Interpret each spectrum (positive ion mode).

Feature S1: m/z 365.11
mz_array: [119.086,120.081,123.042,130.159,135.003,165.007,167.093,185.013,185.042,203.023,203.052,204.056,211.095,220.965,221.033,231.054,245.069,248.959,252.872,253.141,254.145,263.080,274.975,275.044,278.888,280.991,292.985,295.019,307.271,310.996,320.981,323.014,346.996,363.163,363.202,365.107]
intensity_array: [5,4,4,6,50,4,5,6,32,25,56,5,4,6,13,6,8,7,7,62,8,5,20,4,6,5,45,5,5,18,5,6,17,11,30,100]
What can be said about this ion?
Low-mass fragments fit 130.159 C8H20N+, 120.081 C8H10N+, 119.086 C9H11+. Eluted at 1015 s.

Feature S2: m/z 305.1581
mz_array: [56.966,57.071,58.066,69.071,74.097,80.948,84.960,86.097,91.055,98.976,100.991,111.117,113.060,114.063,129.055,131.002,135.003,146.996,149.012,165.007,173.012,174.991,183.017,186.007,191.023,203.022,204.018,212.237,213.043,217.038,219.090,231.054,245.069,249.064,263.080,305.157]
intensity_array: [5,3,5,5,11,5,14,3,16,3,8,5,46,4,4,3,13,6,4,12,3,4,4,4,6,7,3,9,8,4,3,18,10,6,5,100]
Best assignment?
Low-mass fragments fit 113.060 C6H9O2+, 111.117 C8H15+, 91.055 C7H7+, 86.097 C5H12N+, 74.097 C4H12N+, 69.071 C5H9+, 58.066 C3H8N+, 57.071 C4H9+. Commonly read as 91.055 (benzyl or tropylium), though other structures fit. Eluted at 1015 s.

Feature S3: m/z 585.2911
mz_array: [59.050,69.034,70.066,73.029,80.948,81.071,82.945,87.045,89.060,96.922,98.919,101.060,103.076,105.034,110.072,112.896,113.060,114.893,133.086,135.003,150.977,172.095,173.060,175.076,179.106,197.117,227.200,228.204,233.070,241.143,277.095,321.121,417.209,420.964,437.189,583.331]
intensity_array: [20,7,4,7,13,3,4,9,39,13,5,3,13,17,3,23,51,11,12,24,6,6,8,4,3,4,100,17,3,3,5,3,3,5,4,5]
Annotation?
Low-mass fragments fit 133.086 C6H13O3+, 113.060 C6H9O2+, 103.076 C5H11O2+, 89.060 C4H9O2+, 87.045 C4H7O2+, 73.029 C3H5O2+, 69.034 C4H5O+, 59.050 C3H7O+. Commonly read as 89.060 (polyethylene glycol unit), though other structures fit. Eluted at 1015 s.

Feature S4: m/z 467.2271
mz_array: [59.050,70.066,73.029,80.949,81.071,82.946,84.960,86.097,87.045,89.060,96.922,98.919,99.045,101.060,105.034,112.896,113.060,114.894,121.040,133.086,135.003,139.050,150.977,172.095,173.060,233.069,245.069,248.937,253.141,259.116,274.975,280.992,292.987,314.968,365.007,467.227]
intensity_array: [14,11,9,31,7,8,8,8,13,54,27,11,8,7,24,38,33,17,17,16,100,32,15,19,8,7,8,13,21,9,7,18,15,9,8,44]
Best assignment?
Low-mass fragments fit 139.050 C6H7N2O2+, 133.086 C6H13O3+, 113.060 C6H9O2+, 101.060 C5H9O2+, 99.045 C5H7O2+, 89.060 C4H9O2+, 87.045 C4H7O2+, 86.097 C5H12N+, 81.071 C6H9+, 73.029 C3H5O2+, 70.066 C4H8N+. Commonly read as 133.086 (polyethylene glycol unit), 89.060 (polyethylene glycol unit), though other structures fit. Eluted at 1015 s.

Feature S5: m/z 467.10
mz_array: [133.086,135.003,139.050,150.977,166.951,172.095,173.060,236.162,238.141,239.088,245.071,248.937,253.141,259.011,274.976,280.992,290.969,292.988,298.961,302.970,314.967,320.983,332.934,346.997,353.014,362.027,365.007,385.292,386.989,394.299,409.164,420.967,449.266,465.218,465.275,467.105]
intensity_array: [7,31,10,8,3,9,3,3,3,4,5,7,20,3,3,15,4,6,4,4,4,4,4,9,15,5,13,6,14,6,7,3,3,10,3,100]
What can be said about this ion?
Low-mass fragments fit 139.050 C6H7N2O2+, 133.086 C6H13O3+. Commonly read as 133.086 (polyethylene glycol unit), though other structures fit. Eluted at 1016 s.

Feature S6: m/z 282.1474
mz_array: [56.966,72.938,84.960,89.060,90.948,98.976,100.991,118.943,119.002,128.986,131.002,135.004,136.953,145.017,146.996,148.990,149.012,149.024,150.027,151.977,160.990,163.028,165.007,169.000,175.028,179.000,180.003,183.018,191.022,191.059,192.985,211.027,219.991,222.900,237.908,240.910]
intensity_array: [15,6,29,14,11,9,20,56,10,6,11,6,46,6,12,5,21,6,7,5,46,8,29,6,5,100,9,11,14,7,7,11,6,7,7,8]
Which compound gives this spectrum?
Likely metal adduct ion. Eluted at 1016 s.

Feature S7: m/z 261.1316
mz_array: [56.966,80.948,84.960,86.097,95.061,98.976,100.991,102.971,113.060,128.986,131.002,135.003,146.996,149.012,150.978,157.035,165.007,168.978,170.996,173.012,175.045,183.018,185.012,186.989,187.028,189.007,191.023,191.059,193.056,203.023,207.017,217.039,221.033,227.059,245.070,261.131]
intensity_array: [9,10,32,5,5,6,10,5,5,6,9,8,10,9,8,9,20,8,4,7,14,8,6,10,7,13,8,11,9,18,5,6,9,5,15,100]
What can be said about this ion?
Low-mass fragments fit 113.060 C6H9O2+, 95.061 C5H7N2+, 86.097 C5H12N+. Commonly read as 86.097 (leucine or isoleucine immonium), though other structures fit. Eluted at 1016 s.

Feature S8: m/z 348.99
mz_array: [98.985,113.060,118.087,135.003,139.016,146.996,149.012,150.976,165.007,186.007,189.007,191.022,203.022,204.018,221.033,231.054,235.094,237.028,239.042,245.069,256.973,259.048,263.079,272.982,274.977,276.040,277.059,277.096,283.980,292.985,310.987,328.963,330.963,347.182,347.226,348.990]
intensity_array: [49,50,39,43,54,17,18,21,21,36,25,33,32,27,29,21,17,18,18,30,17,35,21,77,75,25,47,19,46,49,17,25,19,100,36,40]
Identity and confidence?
Low-mass fragments fit 118.087 C5H12NO2+, 113.060 C6H9O2+. Eluted at 1017 s.

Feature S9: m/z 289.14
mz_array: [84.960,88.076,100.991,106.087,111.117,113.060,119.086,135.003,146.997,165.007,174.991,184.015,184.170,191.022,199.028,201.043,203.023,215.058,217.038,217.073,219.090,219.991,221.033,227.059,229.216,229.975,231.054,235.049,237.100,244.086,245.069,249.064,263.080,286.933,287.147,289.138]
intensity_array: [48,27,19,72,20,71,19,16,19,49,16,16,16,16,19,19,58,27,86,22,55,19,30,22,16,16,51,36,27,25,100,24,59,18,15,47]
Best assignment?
Probably not a sample metabolite as such: calcium adduct ion, CaC9H26N2O4Na+. Eluted at 1017 s.

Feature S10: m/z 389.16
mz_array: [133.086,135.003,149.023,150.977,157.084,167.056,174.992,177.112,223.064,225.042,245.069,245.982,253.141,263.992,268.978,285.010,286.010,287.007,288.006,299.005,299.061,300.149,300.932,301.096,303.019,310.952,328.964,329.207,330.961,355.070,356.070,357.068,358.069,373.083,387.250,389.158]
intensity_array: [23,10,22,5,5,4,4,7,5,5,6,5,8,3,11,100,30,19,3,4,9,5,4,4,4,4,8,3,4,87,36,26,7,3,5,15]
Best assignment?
Likely siloxane background ion. Eluted at 1017 s.

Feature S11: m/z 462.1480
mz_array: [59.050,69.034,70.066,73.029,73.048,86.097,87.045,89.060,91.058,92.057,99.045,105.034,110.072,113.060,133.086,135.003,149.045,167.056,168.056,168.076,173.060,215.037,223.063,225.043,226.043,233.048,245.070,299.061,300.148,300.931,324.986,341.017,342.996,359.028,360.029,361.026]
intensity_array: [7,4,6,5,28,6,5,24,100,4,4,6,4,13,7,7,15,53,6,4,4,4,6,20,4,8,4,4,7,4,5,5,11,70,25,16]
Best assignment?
Likely siloxane background ion. Eluted at 1018 s.

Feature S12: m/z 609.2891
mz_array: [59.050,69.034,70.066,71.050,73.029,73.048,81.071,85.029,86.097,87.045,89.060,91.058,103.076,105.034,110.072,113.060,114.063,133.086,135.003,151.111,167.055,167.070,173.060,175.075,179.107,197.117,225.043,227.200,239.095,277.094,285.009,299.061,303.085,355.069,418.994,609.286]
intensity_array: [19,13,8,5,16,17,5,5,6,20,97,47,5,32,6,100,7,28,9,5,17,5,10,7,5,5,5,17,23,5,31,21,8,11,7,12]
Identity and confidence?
Low-mass fragments fit 113.060 C6H9O2+, 110.072 C5H8N3+, 89.060 C4H9O2+, 87.045 C4H7O2+, 86.097 C5H12N+, 85.029 C4H5O2+, 73.029 C3H5O2+, 71.050 C4H7O+, 70.066 C4H8N+, 69.034 C4H5O+, 59.050 C3H7O+. Commonly read as 89.060 (polyethylene glycol unit), though other structures fit. Eluted at 1019 s.

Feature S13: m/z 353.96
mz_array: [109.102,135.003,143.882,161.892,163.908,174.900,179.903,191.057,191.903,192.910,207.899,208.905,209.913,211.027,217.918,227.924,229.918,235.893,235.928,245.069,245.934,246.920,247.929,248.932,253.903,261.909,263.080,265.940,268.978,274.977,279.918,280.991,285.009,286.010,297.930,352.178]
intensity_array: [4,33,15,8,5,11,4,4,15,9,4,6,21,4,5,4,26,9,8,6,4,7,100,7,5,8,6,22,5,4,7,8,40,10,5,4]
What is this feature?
Likely inorganic or metal-containing ion. Eluted at 1019 s.

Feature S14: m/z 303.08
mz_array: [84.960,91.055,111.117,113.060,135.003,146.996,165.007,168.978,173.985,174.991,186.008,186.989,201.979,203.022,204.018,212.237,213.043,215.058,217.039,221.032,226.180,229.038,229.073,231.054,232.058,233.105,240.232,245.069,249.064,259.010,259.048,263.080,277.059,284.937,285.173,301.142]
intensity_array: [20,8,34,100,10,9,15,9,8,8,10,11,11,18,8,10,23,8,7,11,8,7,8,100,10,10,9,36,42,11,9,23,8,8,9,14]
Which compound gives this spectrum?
Low-mass fragments fit 113.060 C6H9O2+, 91.055 C7H7+. Eluted at 1019 s.

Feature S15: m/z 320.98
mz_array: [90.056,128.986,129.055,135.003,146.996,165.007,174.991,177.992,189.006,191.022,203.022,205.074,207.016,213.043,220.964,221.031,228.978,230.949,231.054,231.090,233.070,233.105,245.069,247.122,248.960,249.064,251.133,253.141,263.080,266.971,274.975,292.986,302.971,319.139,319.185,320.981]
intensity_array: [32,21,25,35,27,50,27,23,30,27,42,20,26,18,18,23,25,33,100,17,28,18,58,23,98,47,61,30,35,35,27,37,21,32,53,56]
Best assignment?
Low-mass fragments fit 90.056 C3H8NO2+. Eluted at 1019 s.

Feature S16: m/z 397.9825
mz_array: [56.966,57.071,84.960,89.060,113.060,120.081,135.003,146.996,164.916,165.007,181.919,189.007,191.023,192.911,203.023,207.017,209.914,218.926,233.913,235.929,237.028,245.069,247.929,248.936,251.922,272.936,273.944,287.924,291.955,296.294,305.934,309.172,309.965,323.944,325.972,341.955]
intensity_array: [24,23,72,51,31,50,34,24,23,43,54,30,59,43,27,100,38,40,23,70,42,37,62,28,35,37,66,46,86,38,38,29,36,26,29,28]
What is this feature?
Low-mass fragments fit 120.081 C8H10N+, 113.060 C6H9O2+, 89.060 C4H9O2+, 57.071 C4H9+. Commonly read as 120.081 (phenylalanine immonium), 89.060 (polyethylene glycol unit), though other structures fit. Eluted at 1020 s.

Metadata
Organism or sample type: Theonella swinhoei
Mass spectrometer: Q Exactive
Preparation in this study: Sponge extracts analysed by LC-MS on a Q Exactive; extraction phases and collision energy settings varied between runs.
Study: Theonella swinhoei (white chemotype)
Repository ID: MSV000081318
